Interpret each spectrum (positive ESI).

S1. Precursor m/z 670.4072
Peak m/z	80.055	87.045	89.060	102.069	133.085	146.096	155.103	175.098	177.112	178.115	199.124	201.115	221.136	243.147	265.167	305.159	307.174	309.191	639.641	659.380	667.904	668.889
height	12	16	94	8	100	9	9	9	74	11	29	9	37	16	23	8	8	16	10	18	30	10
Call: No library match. Formula: undetermined. By mass alone: 146.096 C10H12N+, 89.060 C4H9O2+, 87.045 C4H7O2+. Often a marker: 89.060 (polyethylene glycol unit); isomers are possible. RT = 222 s

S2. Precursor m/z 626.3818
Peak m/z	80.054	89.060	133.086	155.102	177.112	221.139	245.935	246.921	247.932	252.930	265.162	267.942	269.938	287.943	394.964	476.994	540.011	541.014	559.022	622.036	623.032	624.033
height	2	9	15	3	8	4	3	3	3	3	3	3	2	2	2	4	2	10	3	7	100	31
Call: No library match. Formula: undetermined. By mass alone: 133.086 C6H13O3+, 89.060 C4H9O2+. Often a marker: 133.086 (polyethylene glycol unit); isomers are possible. RT = 219 s

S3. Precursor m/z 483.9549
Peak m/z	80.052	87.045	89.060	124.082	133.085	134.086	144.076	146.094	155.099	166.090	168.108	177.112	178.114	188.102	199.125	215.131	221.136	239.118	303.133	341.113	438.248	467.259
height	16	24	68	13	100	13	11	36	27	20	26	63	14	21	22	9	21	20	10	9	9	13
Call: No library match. Formula: undetermined. By mass alone: 144.076 C5H10N3O2+, 89.060 C4H9O2+. Often a marker: 89.060 (polyethylene glycol unit); isomers are possible. RT = 226 s

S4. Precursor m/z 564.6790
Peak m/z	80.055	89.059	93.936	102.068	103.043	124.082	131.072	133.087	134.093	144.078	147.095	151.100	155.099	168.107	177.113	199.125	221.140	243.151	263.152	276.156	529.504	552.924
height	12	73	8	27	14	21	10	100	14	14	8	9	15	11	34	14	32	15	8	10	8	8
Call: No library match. Formula: undetermined. By mass alone: 89.059 C4H9O2+. Often a marker: 89.059 (polyethylene glycol unit); isomers are possible. RT = 234 s

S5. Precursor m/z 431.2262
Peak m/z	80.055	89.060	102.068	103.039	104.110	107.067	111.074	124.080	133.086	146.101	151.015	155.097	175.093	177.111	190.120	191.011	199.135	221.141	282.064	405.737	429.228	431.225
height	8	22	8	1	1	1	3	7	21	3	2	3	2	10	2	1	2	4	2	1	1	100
label	-	C4H9O2+	-	C4H7O3+	-	-	-	-	C6H13O3+	-	-	-	-	C8H17O4+	-	-	-	-	-	-	-	C19H36NaO9+ precursor
Call: C19H36NaO9+; most likely C19H36O9 as [M+Na]+. No structure assigned. Another ion of the same compound would help confirm this. RT = 220 s

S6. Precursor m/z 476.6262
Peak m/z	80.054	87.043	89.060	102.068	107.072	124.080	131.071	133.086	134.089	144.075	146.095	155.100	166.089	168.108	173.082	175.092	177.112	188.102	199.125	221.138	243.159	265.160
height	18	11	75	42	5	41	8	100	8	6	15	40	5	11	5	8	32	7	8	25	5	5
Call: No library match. Formula: undetermined. By mass alone: 133.086 C6H13O3+, 89.060 C4H9O2+, 87.043 C4H7O2+. Often a marker: 133.086 (polyethylene glycol unit), 89.060 (polyethylene glycol unit); isomers are possible. RT = 225 s

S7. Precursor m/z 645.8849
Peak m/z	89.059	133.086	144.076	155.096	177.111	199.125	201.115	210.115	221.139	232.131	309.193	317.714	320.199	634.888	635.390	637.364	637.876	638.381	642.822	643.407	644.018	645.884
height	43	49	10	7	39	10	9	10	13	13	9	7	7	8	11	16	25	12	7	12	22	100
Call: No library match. Formula: undetermined. By mass alone: 133.086 C6H13O3+, 89.059 C4H9O2+. Often a marker: 133.086 (polyethylene glycol unit), 89.059 (polyethylene glycol unit); isomers are possible. RT = 218 s

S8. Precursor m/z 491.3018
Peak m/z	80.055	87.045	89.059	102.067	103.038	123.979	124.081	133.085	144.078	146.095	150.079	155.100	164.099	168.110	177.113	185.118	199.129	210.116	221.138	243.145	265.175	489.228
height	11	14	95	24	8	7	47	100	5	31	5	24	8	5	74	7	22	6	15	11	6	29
label	-	C4H7O2+	-	-	-	-	-	-	-	-	-	-	-	-	-	C10H17O3+	-	-	-	-	-	-
Call: Best ion formula, uncertain: C28H43O7+. This scan alone may not settle the call. RT = 226 s

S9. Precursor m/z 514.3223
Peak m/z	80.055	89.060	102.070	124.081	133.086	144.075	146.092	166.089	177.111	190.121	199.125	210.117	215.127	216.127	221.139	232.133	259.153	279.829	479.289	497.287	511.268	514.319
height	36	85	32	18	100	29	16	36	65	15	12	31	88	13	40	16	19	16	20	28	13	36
label	-	C4H9O2+	-	-	C6H13O3+	-	-	-	C8H17O4+	C12H16NO+	-	-	C11H19O4+	-	C10H21O5+	C14H18NO2+	C13H23O5+	-	-	-	-	C23H48NO11+ precursor
Call: C23H48NO11+; most likely C23H44O11 as [M+NH4]+. No structure assigned. RT = 227 s.
Structure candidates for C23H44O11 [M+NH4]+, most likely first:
- O=C(O)CCCCCCCC(=O)OCCOCCOCCOCCOCCOCCOCCO (in silico), p=0.18
- none of these, p=0.82

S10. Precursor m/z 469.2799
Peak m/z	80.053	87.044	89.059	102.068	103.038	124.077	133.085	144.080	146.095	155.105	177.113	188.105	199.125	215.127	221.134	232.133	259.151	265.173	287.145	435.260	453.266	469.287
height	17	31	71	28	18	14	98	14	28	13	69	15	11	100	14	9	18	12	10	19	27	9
label	-	C4H7O2+	C4H9O2+	-	C4H7O3+	-	C6H13O3+	-	-	-	C8H17O4+	-	-	C11H19O4+	-	-	-	-	-	-	-	-
Call: Best ion formula, uncertain: C25H41O8+. This scan alone may not settle the call. RT = 224 s

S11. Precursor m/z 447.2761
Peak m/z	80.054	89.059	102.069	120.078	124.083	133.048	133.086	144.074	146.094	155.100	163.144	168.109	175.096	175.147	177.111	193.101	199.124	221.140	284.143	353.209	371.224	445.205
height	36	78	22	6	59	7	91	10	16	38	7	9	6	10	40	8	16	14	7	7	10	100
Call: Best ion formula, uncertain: C26H39O6+. This scan alone may not settle the call. RT = 222 s

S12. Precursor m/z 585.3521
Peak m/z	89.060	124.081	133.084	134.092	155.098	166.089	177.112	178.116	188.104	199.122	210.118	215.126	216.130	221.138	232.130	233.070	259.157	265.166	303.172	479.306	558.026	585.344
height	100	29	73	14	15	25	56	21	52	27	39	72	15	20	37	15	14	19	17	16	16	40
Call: Best ion formula, uncertain: C27H53O13+. This scan alone may not settle the call. RT = 234 s

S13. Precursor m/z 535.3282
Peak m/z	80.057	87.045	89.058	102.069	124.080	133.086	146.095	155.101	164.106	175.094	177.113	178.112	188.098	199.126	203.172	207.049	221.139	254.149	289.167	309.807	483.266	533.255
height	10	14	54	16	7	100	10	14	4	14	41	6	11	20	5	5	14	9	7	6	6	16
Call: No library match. Formula: undetermined. By mass alone: 89.058 C4H9O2+, 87.045 C4H7O2+. Often a marker: 89.058 (polyethylene glycol unit); isomers are possible. RT = 231 s

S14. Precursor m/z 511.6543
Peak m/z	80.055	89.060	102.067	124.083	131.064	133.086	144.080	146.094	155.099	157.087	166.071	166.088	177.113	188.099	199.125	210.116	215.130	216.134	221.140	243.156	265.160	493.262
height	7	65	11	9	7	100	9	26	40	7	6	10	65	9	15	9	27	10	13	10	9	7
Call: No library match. Formula: undetermined. By mass alone: 144.080 C10H10N+, 89.060 C4H9O2+. Often a marker: 89.060 (polyethylene glycol unit); isomers are possible. RT = 228 s

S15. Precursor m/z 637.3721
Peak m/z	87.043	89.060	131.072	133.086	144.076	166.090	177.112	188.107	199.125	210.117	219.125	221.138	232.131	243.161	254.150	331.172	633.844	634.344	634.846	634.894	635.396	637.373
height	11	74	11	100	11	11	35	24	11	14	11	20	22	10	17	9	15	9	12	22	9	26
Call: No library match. Formula: undetermined. By mass alone: 144.076 C5H10N3O2+, 89.060 C4H9O2+. Often a marker: 89.060 (polyethylene glycol unit); isomers are possible. RT = 219 s

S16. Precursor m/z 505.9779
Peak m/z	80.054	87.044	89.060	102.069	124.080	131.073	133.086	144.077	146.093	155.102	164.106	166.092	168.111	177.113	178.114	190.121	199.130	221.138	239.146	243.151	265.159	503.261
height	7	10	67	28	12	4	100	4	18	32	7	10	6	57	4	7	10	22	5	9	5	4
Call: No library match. Formula: undetermined. By mass alone: 133.086 C6H13O3+, 89.060 C4H9O2+, 87.044 C4H7O2+. Often a marker: 133.086 (polyethylene glycol unit), 89.060 (polyethylene glycol unit); isomers are possible. RT = 228 s

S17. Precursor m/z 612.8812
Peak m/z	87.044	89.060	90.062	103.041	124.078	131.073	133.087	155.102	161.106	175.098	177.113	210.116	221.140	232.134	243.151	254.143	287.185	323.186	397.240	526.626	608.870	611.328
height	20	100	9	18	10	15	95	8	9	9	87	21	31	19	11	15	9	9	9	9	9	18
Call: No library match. Formula: undetermined. By mass alone: 161.106 C10H13N2+, 89.060 C4H9O2+, 87.044 C4H7O2+. Often a marker: 89.060 (polyethylene glycol unit); isomers are possible. RT = 218 s

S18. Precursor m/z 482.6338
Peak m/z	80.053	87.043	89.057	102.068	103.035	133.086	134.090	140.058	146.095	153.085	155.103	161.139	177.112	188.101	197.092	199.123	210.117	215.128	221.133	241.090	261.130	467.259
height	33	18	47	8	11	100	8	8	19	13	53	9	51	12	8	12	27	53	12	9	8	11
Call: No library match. Formula: undetermined. By mass alone: 161.139 C6H17N4O+, 87.043 C4H7O2+. RT = 226 s

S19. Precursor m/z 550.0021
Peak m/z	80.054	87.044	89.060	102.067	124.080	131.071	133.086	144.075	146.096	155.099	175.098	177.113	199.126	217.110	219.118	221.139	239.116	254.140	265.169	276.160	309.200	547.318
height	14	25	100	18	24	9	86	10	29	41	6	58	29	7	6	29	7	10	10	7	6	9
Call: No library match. Formula: undetermined. By mass alone: 146.096 C10H12N+, 133.086 C6H13O3+, 131.071 C6H11O3+, 89.060 C4H9O2+, 87.044 C4H7O2+. Often a marker: 133.086 (polyethylene glycol unit), 89.060 (polyethylene glycol unit); isomers are possible. RT = 232 s

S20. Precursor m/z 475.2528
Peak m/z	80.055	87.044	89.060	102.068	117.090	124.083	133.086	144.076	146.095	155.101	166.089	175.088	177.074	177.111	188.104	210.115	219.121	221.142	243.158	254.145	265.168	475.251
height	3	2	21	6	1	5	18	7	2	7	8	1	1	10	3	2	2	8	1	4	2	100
label	-	C4H7O2+	C4H9O2+	-	C6H13O2+	-	C6H13O3+	-	-	-	-	-	-	C8H17O4+	-	-	C10H19O5+	-	C13H23O4+	-	-	C21H40NaO10+ precursor
Call: Best ion formula, uncertain: C21H40NaO10+. Another ion of the same compound would help confirm this. RT = 224 s

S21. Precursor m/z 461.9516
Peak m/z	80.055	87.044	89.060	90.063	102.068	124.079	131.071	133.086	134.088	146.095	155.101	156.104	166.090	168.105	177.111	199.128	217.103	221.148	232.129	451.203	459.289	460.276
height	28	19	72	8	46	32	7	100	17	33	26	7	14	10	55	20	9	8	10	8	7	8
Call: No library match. Formula: undetermined. By mass alone: 133.086 C6H13O3+, 131.071 C6H11O3+, 89.060 C4H9O2+, 87.044 C4H7O2+. Often a marker: 133.086 (polyethylene glycol unit), 89.060 (polyethylene glycol unit); isomers are possible. RT = 224 s

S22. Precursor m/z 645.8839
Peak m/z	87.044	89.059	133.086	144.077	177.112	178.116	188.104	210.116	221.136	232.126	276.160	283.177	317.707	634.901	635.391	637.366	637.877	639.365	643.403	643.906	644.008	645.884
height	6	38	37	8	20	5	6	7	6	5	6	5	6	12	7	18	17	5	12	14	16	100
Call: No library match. Formula: undetermined. By mass alone: 133.086 C6H13O3+, 89.059 C4H9O2+, 87.044 C4H7O2+. Often a marker: 133.086 (polyethylene glycol unit), 89.059 (polyethylene glycol unit); isomers are possible. RT = 218 s

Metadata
Source: Homo sapiens
Acquired on: maXis
Study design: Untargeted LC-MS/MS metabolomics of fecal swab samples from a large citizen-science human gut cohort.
Material: feces
Clinical group: unhealthy (not otherwise specified)
Extract: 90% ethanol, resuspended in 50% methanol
Dataset: AmericanGut3K dataset
MassIVE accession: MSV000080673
